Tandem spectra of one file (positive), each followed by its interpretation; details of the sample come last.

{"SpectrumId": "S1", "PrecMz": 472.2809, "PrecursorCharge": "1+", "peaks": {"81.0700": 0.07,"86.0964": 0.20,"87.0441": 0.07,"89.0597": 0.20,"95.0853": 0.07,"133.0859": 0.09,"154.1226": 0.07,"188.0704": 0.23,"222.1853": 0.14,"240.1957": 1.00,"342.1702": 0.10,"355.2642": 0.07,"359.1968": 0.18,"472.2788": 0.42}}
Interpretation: Likely formula C26H37N3O5 ([M+H]+, ion C26H38N3O5+). Class: Carboxylic acids and derivatives. Estimated probability 0.78. Eluted at 252 s.
Fragment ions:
  472.2788 = C26H38N3O5+ precursor
  359.1968 = C20H27N2O4+ (loss of C6H11NO)
  355.2642 = C24H35O2+ (loss of C2H3N3O3)
  342.1702 = C20H24NO4+ (loss of C6H14N2O)
  240.1957 = C14H26NO2+
  222.1853 = C14H24NO+
  188.0704 = C11H10NO2+
  154.1226 = C9H16NO+
  95.0853 = C7H11+
  87.0441 = C4H7O2+
  86.0964 = C5H12N+
  81.0700 = C6H9+

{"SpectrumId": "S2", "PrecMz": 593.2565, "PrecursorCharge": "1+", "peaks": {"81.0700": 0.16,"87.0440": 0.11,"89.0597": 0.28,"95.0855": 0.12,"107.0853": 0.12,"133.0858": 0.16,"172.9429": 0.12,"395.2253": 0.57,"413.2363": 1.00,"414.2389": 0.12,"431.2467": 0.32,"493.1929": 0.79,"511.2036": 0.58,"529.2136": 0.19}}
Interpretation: Small ions: 107.0853 C8H11+, 95.0855 C7H11+, 89.0597 C4H9O2+, 87.0440 C4H7O2+, 81.0700 C6H9+. Often a marker: 89.0597 (polyethylene glycol unit); isomers are possible. Eluted at 253 s.

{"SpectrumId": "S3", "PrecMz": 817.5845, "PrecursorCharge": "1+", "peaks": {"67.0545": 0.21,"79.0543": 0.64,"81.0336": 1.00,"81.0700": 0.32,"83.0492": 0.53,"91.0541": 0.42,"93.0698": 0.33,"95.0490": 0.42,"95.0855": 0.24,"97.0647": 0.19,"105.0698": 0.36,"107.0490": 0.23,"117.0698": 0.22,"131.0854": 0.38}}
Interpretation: Best ion formula, uncertain: C48H81O10+. Estimated probability 0.79. Eluted at 257 s.
Fragment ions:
  131.0854 = C10H11+
  117.0698 = C9H9+
  107.0490 = C7H7O+
  105.0698 = C8H9+
  97.0647 = C6H9O+
  95.0855 = C7H11+
  95.0490 = C6H7O+
  93.0698 = C7H9+
  91.0541 = C7H7+
  83.0492 = C5H7O+
  81.0700 = C6H9+
  81.0336 = C5H5O+
  79.0543 = C6H7+
  67.0545 = C5H7+

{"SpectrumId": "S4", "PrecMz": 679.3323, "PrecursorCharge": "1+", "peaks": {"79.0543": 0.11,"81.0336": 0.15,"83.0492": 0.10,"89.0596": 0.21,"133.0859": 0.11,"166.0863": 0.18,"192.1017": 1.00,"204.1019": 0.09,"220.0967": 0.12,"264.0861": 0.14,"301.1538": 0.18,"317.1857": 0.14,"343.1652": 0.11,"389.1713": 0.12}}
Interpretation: Small ions: 89.0596 C4H9O2+, 79.0543 C6H7+. Often a marker: 89.0596 (polyethylene glycol unit); isomers are possible. Eluted at 257 s.

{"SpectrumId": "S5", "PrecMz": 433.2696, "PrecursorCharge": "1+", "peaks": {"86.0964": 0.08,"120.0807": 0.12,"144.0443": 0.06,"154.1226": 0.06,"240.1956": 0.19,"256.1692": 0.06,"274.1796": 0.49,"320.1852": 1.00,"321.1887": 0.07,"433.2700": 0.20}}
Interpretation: Likely formula C24H36N2O5 ([M+H]+, ion C24H37N2O5+). Class: Carboxylic acids and derivatives. Estimated probability 0.83. Eluted at 258 s.
Fragment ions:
  433.2700 = C24H37N2O5+ precursor
  320.1852 = C18H26NO4+ (loss of C6H11NO)
  274.1796 = C17H24NO2+ (loss of C7H13NO3)
  256.1692 = C17H22NO+ (loss of C7H15NO4)
  240.1956 = C14H26NO2+ (loss of C10H11NO3)
  154.1226 = C9H16NO+
  144.0443 = C9H6NO+
  120.0807 = C8H10N+
  86.0964 = C5H12N+

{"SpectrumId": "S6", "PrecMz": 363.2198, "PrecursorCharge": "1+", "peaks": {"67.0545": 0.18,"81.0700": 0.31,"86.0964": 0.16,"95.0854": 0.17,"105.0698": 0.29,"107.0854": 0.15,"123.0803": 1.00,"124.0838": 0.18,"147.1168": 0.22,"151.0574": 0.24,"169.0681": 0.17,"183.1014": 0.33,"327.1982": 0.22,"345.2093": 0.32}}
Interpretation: Likely formula C17H28O7 ([M+NH4]+, ion C17H32NO7+). The selected precursor is its M+1 isotope peak. Estimated probability 0.85. Eluted at 259 s.

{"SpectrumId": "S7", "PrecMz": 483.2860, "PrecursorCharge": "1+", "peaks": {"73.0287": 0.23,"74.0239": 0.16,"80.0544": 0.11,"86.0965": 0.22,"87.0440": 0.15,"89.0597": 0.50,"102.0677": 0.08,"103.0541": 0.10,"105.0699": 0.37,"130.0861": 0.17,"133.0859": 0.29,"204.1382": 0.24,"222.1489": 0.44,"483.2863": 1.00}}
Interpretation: Best ion formula, uncertain: C28H39N2O5+. This scan alone may not settle the call. Estimated probability 0.85. Eluted at 260 s.
Fragment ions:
  483.2863 = C28H39N2O5+ precursor
  222.1489 = C13H20NO2+
  204.1382 = C13H18NO+
  130.0861 = C6H12NO2+
  105.0699 = C8H9+
  103.0541 = C8H7+
  87.0440 = C4H7O2+
  86.0965 = C5H12N+
  74.0239 = C2H4NO2+
  73.0287 = C3H5O2+

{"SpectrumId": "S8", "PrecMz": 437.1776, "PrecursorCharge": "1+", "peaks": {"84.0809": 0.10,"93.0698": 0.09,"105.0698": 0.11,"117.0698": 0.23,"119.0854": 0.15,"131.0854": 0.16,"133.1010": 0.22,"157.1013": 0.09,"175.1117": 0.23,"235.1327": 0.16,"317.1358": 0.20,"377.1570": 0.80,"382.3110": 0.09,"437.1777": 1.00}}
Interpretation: Precursor loses C2H4O2 to 377.1570. Small ions: 157.1013 C12H13+, 131.0854 C10H11+, 119.0854 C9H11+, 117.0698 C9H9+, 105.0698 C8H9+, 93.0698 C7H9+, 84.0809 C5H10N+. Tentative formulas, best first: C17H29N2O11+ 0.09. Eluted at 262 s.

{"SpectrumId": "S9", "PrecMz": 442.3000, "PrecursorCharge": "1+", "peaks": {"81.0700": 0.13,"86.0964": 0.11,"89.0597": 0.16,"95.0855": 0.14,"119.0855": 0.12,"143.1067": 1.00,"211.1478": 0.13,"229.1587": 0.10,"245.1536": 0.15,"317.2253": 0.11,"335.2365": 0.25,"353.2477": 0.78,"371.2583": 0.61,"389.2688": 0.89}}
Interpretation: Tentatively CCCCCC(=O)OCCOCCOCCOCCOCCOCCOCCO (C20H40O9, [M+NH4]+). Much of the strong signal is not assigned to this ion. Eluted at 263 s.

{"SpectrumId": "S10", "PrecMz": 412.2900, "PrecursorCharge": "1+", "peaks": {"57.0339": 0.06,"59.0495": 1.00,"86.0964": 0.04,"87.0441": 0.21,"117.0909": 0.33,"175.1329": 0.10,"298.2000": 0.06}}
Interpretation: Best ion formula, uncertain: C19H42NO8+. Estimated probability 0.66. Eluted at 265 s.
Candidates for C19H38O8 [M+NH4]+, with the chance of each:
  10% CC(COC(C)COC(C)COC(C)COC(C)COC(C)CO)OC=O (in silico)
  6% CC(O)COC(C)COC(C)COC(C)COC(C)COC(C)COC=O (in silico)
  84% something else
Fragment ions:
  298.2000 = C16H28NO4+ (loss of C3H14O4)
  175.1329 = C9H19O3+
  117.0909 = C6H13O2+
  87.0441 = C4H7O2+
  59.0495 = C3H7O+
  57.0339 = C3H5O+

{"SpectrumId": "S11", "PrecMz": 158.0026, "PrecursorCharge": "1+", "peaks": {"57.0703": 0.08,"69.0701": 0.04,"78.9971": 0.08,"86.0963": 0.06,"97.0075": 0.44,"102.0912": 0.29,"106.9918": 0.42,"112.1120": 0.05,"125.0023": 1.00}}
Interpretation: Unknown. Eluted at 267 s.

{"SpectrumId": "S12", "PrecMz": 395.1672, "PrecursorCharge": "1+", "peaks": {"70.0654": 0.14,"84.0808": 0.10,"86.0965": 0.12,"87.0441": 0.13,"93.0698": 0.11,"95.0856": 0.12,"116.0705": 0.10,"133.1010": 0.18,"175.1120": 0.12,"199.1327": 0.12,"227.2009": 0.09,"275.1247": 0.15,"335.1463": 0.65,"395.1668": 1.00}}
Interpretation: Precursor loses C2H4O2 to 335.1463. Small ions: 116.0705 C5H10NO2+, 95.0856 C7H11+, 93.0698 C7H9+, 87.0441 C4H7O2+, 86.0965 C5H12N+, 84.0808 C5H10N+, 70.0654 C4H8N+. Often a marker: 86.0965 (leucine or isoleucine immonium), 84.0808 (lysine or pipecolate immonium), 70.0654 (proline immonium); isomers are possible. Eluted at 268 s.

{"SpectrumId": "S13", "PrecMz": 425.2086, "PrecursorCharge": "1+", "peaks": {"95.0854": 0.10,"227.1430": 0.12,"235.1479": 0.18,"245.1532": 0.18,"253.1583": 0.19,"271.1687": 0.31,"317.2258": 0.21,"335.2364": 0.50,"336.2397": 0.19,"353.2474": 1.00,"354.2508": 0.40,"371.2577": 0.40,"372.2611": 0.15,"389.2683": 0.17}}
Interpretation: Best ion formula, uncertain: C24H34KO4+. Estimated probability 0.68. Eluted at 273 s.
Fragment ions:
  335.2364 = C24H31O+ (loss of H3KO3)
  317.2258 = C24H29+ (loss of H5KO4)
  271.1687 = C18H23O2+ (loss of C6H11KO2)
  253.1583 = C18H21O+ (loss of C6H13KO3)
  245.1532 = C16H21O2+ (loss of C8H13KO2)
  235.1479 = C18H19+ (loss of C6H15KO4)
  227.1430 = C16H19O+ (loss of C8H15KO3)
  95.0854 = C7H11+

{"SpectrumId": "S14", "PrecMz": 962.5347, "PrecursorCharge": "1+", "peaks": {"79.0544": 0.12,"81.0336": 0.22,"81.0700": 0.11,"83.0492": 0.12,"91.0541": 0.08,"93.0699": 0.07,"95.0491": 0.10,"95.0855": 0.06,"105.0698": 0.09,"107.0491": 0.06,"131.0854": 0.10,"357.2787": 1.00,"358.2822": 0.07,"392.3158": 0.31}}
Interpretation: Small ions: 131.0854 C10H11+, 105.0698 C8H9+, 95.0855 C7H11+, 93.0699 C7H9+, 91.0541 C7H7+, 81.0700 C6H9+, 79.0544 C6H7+. Eluted at 274 s.

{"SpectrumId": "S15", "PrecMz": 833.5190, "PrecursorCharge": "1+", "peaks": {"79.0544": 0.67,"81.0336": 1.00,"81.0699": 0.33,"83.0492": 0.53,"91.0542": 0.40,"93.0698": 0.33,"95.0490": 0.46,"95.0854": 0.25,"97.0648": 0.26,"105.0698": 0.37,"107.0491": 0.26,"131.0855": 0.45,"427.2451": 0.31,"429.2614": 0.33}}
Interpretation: Small ions: 131.0855 C10H11+, 105.0698 C8H9+, 95.0854 C7H11+, 93.0698 C7H9+, 91.0542 C7H7+, 81.0699 C6H9+, 79.0544 C6H7+. Often a marker: 91.0542 (benzyl or tropylium); isomers are possible. Eluted at 277 s.

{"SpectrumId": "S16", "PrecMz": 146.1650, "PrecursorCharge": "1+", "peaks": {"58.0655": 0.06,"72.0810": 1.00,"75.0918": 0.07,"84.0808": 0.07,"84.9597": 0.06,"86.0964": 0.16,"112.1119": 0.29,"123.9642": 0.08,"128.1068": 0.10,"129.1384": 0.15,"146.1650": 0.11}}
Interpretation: [M+H]+ of C7H19N3, probably spermidine, NCCCCNCCCN. Class: Organonitrogen compounds. Estimated probability 0.80. Eluted at 278 s.
Candidates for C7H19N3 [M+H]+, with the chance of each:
  80% spermidine, NCCCCNCCCN
  20% something else
Fragment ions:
  146.1650 = C7H20N3+ precursor
  129.1384 = C7H17N2+ (loss of NH3)
  86.0964 = C5H12N+ (loss of C2H8N2)
  75.0918 = C3H11N2+ (loss of C4H9N)
  72.0810 = C4H10N+ from *CCCCN
  58.0655 = C3H8N+ (loss of C4H12N2)

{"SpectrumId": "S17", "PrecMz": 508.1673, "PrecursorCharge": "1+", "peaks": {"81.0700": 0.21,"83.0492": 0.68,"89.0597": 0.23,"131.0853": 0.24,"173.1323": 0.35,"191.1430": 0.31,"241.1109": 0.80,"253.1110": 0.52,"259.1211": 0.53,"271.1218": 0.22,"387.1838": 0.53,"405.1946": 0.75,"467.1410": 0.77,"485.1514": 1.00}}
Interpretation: Small ions: 173.1323 C13H17+, 131.0853 C10H11+, 89.0597 C4H9O2+, 81.0700 C6H9+. Often a marker: 89.0597 (polyethylene glycol unit); isomers are possible. Eluted at 280 s.

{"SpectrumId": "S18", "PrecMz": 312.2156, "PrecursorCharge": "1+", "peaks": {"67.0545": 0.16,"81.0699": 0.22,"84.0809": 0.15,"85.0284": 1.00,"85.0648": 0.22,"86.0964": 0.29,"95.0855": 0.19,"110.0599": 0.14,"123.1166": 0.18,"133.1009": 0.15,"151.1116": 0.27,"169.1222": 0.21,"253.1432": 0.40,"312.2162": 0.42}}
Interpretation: Tentatively the lipid CAR 10:2 (C17H29NO4, [M+H]+). Estimated probability 0.70. Eluted at 281 s.
Fragment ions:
  312.2162 = C17H30NO4+ precursor
  253.1432 = C14H21O4+ (loss of C3H9N)
  169.1222 = C10H17O2+ (loss of C7H13NO2)
  151.1116 = C10H15O+ (loss of C7H15NO3)
  123.1166 = C9H15+ (loss of C8H15NO4)
  110.0599 = C6H8NO+
  95.0855 = C7H11+
  86.0964 = C5H12N+
  85.0648 = C5H9O+
  85.0284 = C4H5O2+
  84.0809 = C5H10N+
  81.0699 = C6H9+
  67.0545 = C5H7+

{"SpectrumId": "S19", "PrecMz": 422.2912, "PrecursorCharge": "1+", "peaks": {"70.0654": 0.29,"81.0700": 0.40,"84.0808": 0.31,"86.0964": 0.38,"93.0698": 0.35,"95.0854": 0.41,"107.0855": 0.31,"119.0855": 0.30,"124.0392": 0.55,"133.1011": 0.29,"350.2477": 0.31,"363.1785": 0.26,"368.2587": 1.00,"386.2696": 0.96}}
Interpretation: Likely formula C24H39NO5 ([M+H]+, ion C24H40NO5+). Estimated probability 0.81. Eluted at 284 s.
Candidates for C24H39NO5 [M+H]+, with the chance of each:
  6% CC(CCC(=O)O)C1CCC2C3C(O)CC4CC(O)CCC4(C)C3CC(=O)NC12C
  6% CC(CCC(=O)O)C1CCC2C3C(=NO)CC4CC(O)CCC4(C)C3CC(O)C12C (in silico)
  4% CC(CCC(=O)O)C1CCC2C3C(O)CC4CC(=NO)CCC4(C)C3CC(O)C12C (in silico)
  84% something else
Fragment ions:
  386.2696 = C24H36NO3+ (loss of 2 H2O)
  368.2587 = C24H34NO2+ (loss of 3 H2O)
  350.2477 = C24H32NO+ (loss of H8O4)
  124.0392 = C6H6NO2+
  119.0855 = C9H11+
  107.0855 = C8H11+
  95.0854 = C7H11+
  93.0698 = C7H9+
  86.0964 = C5H12N+
  84.0808 = C5H10N+
  81.0700 = C6H9+
  70.0654 = C4H8N+

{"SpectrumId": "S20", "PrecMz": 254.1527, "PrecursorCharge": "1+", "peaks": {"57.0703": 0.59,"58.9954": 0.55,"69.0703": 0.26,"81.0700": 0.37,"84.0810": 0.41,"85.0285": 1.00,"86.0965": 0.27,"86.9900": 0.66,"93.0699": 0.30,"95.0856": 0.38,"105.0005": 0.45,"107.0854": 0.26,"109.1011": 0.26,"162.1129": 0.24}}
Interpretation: Small ions: 162.1129 C7H16NO3+, 109.1011 C8H13+, 107.0854 C8H11+, 95.0856 C7H11+, 93.0699 C7H9+, 86.0965 C5H12N+, 84.0810 C5H10N+, 81.0700 C6H9+, 69.0703 C5H9+, 57.0703 C4H9+. Often a marker: 86.0965 (leucine or isoleucine immonium), 84.0810 (lysine or pipecolate immonium); isomers are possible. Eluted at 284 s.

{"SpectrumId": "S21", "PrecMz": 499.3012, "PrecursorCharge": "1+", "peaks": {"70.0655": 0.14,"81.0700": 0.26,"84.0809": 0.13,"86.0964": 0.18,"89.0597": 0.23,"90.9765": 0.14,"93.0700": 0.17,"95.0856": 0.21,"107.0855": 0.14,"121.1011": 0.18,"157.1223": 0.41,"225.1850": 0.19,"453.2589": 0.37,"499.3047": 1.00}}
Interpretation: Precursor loses C2H6O to 453.2589. Small ions: 157.1223 C9H17O2+, 121.1011 C9H13+, 107.0855 C8H11+, 95.0856 C7H11+, 93.0700 C7H9+, 89.0597 C4H9O2+, 86.0964 C5H12N+, 84.0809 C5H10N+, 81.0700 C6H9+, 70.0655 C4H8N+. Often a marker: 89.0597 (polyethylene glycol unit), 86.0964 (leucine or isoleucine immonium), 84.0809 (lysine or pipecolate immonium); isomers are possible. Tentative formulas, best first: C25H43N2O8+ 0.24. Eluted at 288 s.

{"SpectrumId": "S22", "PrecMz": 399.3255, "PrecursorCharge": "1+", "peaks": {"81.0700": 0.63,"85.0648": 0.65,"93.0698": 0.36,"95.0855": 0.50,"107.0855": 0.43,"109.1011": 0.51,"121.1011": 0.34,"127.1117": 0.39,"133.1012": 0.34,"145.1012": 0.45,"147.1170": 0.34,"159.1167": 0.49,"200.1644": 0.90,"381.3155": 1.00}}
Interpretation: Possibly a dimer of the ion at 200.1644. Precursor loses H2O to 381.3155. Small ions: 159.1167 C12H15+, 147.1170 C11H15+, 145.1012 C11H13+, 121.1011 C9H13+, 109.1011 C8H13+, 107.0855 C8H11+, 95.0855 C7H11+, 93.0698 C7H9+, 81.0700 C6H9+. Eluted at 297 s.

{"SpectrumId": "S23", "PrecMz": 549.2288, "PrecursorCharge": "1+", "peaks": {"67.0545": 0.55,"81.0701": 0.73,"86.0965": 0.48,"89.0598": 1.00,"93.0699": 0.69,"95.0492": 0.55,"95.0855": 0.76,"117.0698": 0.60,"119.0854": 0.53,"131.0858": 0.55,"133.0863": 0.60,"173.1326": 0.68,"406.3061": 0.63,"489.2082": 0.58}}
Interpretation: Precursor loses C2H4O2 to 489.2082. Small ions: 173.1326 C13H17+, 131.0858 C10H11+, 119.0854 C9H11+, 117.0698 C9H9+, 95.0855 C7H11+, 93.0699 C7H9+, 89.0598 C4H9O2+, 86.0965 C5H12N+, 81.0701 C6H9+, 67.0545 C5H7+. Often a marker: 89.0598 (polyethylene glycol unit), 86.0965 (leucine or isoleucine immonium); isomers are possible. Eluted at 304 s.

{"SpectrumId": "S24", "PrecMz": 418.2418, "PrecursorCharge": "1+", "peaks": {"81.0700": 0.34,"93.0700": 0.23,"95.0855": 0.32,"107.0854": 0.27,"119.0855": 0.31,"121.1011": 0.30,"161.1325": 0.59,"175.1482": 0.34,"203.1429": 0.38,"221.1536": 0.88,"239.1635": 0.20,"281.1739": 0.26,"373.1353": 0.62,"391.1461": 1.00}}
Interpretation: Likely formula C20H32O8 ([M+NH4]+, ion C20H36NO8+). Estimated probability 0.91. Eluted at 305 s.
Fragment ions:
  281.1739 = C16H25O4+ (loss of C4H11NO4)
  239.1635 = C14H23O3+ (loss of C6H13NO5)
  221.1536 = C14H21O2+ (loss of C6H15NO6)
  203.1429 = C14H19O+
  175.1482 = C13H19+
  161.1325 = C12H17+
  121.1011 = C9H13+
  119.0855 = C9H11+
  107.0854 = C8H11+
  95.0855 = C7H11+
  93.0700 = C7H9+
  81.0700 = C6H9+

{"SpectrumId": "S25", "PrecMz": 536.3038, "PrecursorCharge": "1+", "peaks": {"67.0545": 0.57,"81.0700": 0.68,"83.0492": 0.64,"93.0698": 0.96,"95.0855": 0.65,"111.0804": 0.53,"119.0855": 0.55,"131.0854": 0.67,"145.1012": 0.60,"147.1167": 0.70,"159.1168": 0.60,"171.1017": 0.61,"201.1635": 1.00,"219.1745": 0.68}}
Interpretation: Best ion formula, uncertain: C25H46NO11+. Estimated probability 0.81. Eluted at 305 s.
Fragment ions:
  219.1745 = C15H23O+
  201.1635 = C15H21+
  171.1017 = C9H15O3+
  159.1168 = C12H15+
  147.1167 = C11H15+
  145.1012 = C11H13+
  131.0854 = C10H11+
  119.0855 = C9H11+
  111.0804 = C7H11O+
  95.0855 = C7H11+
  93.0698 = C7H9+
  83.0492 = C5H7O+
  81.0700 = C6H9+
  67.0545 = C5H7+

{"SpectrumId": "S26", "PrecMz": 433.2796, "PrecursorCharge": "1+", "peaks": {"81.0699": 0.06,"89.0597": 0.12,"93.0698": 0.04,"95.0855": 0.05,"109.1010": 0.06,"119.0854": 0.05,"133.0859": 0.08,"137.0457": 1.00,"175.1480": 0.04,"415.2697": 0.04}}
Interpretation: Best ion formula, uncertain: C23H37N4O4+. Estimated probability 0.54. Eluted at 306 s.
Fragment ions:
  415.2697 = C23H35N4O3+ (loss of H2O)
  175.1480 = C13H19+
  137.0457 = C5H5N4O+
  119.0854 = C9H11+
  109.1010 = C8H13+
  95.0855 = C7H11+
  93.0698 = C7H9+
  81.0699 = C6H9+

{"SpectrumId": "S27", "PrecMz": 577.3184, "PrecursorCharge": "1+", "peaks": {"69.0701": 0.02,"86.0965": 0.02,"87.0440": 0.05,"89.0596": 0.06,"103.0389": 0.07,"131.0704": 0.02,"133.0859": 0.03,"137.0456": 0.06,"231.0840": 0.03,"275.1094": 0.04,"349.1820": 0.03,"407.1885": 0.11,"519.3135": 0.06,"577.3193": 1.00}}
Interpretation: Small ions: 131.0704 C6H11O3+, 103.0389 C4H7O3+, 89.0596 C4H9O2+, 87.0440 C4H7O2+, 86.0965 C5H12N+, 69.0701 C5H9+. Often a marker: 89.0596 (polyethylene glycol unit), 86.0965 (leucine or isoleucine immonium); isomers are possible. Eluted at 314 s.

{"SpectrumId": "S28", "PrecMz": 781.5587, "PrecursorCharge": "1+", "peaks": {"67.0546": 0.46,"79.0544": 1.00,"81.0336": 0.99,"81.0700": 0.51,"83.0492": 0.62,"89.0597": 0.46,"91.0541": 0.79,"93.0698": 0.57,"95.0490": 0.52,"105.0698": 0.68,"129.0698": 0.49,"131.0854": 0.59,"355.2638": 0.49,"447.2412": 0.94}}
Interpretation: Best ion formula, uncertain: C48H77O8+. Estimated probability 0.67. Eluted at 320 s.
Fragment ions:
  355.2638 = C24H35O2+
  131.0854 = C10H11+
  129.0698 = C10H9+
  105.0698 = C8H9+
  95.0490 = C6H7O+
  93.0698 = C7H9+
  91.0541 = C7H7+
  83.0492 = C5H7O+
  81.0700 = C6H9+
  81.0336 = C5H5O+
  79.0544 = C6H7+
  67.0546 = C5H7+

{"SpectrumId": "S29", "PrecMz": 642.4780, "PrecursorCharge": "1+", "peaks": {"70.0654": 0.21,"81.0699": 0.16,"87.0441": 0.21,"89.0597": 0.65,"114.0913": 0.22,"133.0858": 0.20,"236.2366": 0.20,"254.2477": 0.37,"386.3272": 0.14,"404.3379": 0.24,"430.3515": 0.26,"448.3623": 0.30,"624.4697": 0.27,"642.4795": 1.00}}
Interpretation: Precursor loses H2O to 624.4697. Small ions: 89.0597 C4H9O2+, 87.0441 C4H7O2+, 81.0699 C6H9+, 70.0654 C4H8N+. Often a marker: 89.0597 (polyethylene glycol unit), 70.0654 (proline immonium); isomers are possible. Eluted at 322 s.

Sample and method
Species: Homo sapiens
Mass spectrometer: Q Exactive
Study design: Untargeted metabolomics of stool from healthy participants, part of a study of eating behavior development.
Sample: method: C18 RP-UHPLC, Q Exactive, positive mode; extract: ethanol-water (9:1); material: stool; clinical group: healthy
Project: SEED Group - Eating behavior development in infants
Tags: Metabolomics
